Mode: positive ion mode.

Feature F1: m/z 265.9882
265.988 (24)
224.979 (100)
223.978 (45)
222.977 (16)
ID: Likely inorganic or metal-containing ion. Estimated probability 0.80. It comes off at 90.0 min.

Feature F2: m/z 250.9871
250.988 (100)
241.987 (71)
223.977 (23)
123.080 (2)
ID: Likely inorganic or metal-containing ion. Estimated probability 0.80. It comes off at 90.1 min.

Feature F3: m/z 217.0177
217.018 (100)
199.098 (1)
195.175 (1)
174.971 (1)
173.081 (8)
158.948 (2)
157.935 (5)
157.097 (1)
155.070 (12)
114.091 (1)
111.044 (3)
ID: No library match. No formula scored well. Small ions: 111.044 C6H7O2+. It comes off at 89.9 min.

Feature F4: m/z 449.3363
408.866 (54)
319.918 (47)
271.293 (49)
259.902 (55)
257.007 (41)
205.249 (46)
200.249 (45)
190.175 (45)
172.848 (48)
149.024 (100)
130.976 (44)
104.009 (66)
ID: Best ion formula, uncertain: C26H45N2O4+. It comes off at 90.0 min.

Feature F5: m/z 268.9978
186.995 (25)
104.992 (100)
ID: Probably not a sample metabolite as such: salt cluster ion, C6H9O6Na4+. Estimated probability 0.97. It comes off at 89.9 min.

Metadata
Species: Homo sapiens
Acquired on: LTQ Orbitrap Velos
Preparation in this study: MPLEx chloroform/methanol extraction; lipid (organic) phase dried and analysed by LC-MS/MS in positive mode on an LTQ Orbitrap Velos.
Time: 3 hours
Treatment: MERS-CoV delta35 mutant infection
Material: Calu-3 2B4 cells
Method: lipidomics, positive mode
Project: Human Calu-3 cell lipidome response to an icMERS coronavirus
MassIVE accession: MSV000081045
